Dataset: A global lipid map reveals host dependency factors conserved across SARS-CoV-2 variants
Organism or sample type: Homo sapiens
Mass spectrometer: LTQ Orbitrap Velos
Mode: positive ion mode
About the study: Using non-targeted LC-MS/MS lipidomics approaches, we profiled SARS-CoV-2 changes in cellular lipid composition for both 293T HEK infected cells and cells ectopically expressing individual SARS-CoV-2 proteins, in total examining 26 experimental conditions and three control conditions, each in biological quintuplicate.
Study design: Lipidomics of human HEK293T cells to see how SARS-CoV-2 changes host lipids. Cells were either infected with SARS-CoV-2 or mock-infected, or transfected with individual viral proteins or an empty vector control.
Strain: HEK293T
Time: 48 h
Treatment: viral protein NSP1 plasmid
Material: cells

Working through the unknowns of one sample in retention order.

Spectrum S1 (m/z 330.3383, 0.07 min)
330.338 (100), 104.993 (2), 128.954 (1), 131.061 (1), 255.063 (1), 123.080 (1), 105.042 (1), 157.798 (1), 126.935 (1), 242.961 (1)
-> Best ion formula, uncertain: C20H44NO2+.

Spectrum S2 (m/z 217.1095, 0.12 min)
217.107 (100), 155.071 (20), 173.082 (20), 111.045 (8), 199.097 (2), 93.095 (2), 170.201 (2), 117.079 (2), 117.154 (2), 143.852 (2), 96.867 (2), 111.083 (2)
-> Small ions: 173.082 C8H13O4+, 155.071 C8H11O3+, 111.045 C6H7O2+.

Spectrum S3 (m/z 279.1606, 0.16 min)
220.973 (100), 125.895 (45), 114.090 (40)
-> Best ion formula, uncertain: C16H23O4+. This scan alone may not settle the call.

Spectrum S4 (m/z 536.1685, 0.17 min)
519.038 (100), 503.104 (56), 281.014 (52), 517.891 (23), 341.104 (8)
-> Reads as siloxane background ion. This scan alone may not settle the call. (p = 0.92)

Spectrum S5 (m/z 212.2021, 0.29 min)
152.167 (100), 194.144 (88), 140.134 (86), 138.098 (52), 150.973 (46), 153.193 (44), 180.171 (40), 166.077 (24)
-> Best ion formula, uncertain: C13H26NO+. Much of the strong signal is not assigned to this ion.

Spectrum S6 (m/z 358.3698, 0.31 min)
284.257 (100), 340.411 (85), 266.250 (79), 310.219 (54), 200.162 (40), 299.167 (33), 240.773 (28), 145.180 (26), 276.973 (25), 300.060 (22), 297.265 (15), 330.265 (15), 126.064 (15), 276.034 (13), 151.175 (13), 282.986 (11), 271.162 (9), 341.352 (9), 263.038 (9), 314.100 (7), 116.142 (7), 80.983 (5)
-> Best ion formula, uncertain: C22H48NO2+. Much of the strong signal is not assigned to this ion.

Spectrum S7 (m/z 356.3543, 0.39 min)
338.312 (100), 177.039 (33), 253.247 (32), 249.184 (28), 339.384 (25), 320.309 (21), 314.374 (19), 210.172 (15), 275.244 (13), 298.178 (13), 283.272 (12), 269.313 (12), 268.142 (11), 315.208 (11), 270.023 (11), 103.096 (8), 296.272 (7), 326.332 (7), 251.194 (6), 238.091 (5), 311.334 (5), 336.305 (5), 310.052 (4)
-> Best ion formula, uncertain: C22H46NO2+. Much of the strong signal is not assigned to this ion.

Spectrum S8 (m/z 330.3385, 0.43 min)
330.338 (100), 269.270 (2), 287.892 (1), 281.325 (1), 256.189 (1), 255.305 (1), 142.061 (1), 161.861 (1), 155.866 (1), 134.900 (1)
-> Best ion formula, uncertain: C20H44NO2+.

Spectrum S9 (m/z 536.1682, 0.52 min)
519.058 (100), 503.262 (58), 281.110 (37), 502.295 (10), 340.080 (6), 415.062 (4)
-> Reads as siloxane background ion. This scan alone may not settle the call. (p = 0.93)

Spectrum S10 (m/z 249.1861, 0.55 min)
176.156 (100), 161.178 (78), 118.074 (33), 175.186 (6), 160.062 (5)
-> Likely formula C16H24O2 ([M+H]+, ion C16H25O2+). Much of the strong signal is not assigned to this ion.

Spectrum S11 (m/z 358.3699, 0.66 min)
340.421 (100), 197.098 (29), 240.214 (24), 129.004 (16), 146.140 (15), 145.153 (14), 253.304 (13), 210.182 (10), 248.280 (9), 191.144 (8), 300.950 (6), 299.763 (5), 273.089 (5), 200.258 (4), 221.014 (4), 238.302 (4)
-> Best ion formula, uncertain: C22H48NO2+. This scan alone may not settle the call. Much of the strong signal is not assigned to this ion.

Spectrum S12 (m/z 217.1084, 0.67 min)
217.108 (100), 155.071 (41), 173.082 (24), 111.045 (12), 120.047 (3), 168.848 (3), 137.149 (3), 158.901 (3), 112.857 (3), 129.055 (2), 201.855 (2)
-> Ranked ion formulas (unconfirmed): C10H17O5+ 0.52. The first would be C10H16O5 as [M+H]+. Under C10H17O5+: assigned ions: 173.082 C8H13O4+, 155.071 C8H11O3+, 129.055 C6H9O3+, 111.045 C6H7O2+.

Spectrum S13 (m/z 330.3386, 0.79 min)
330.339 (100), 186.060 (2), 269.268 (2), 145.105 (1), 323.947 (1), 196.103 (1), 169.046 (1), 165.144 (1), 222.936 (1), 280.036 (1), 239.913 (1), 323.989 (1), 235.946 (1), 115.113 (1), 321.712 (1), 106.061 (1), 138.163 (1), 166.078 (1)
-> Best ion formula, uncertain: C20H44NO2+. This scan alone may not settle the call.

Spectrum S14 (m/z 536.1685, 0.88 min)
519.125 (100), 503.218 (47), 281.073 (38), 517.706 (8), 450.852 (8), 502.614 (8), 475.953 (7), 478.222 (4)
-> Reads as siloxane background ion. This scan alone may not settle the call. (p = 0.93)

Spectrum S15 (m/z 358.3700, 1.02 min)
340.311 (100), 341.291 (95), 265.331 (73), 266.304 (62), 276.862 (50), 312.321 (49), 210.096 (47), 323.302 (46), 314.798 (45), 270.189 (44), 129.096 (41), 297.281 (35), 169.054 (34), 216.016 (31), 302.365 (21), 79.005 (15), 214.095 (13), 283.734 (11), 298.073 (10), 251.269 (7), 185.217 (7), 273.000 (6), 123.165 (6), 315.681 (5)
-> Best ion formula, uncertain: C22H48NO2+. Much of the strong signal is not assigned to this ion.

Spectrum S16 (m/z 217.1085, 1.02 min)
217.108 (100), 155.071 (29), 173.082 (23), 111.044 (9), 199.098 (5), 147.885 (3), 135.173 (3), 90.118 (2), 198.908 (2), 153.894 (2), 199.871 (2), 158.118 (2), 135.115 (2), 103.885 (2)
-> Ranked ion formulas (unconfirmed): C10H17O5+ 0.84. The first would be C10H16O5 as [M+H]+. Under C10H17O5+: main product ions: 199.098 C10H15O4+, 173.082 C8H13O4+, 155.071 C8H11O3+, 111.044 C6H7O2+. Mass differences fit H2O to 199.098.

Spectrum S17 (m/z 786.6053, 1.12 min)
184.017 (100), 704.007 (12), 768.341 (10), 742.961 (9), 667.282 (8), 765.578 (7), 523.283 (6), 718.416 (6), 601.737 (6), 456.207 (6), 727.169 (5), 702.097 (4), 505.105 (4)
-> Best ion formula, uncertain: C44H85NO8P+. This scan alone may not settle the call. (p = 0.74).
Fragment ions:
  184.017: C7H7NO3P+

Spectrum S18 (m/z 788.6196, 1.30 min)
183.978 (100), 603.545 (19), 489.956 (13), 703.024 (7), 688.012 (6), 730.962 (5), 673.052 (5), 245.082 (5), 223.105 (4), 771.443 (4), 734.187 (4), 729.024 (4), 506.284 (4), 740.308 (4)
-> Tentatively the lipid PA 41:2 (C44H83O8P, [M+NH4]+). (p = 0.58).
Fragment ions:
  245.082: C14H13O4+

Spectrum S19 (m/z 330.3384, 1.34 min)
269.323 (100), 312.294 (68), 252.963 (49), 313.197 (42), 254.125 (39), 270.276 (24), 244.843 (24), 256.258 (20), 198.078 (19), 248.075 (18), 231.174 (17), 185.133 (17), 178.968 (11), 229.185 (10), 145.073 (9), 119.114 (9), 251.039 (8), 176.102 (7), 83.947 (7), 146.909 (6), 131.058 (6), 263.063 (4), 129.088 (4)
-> The ion is C20H44NO2+. Much of the strong signal is not assigned to this ion.
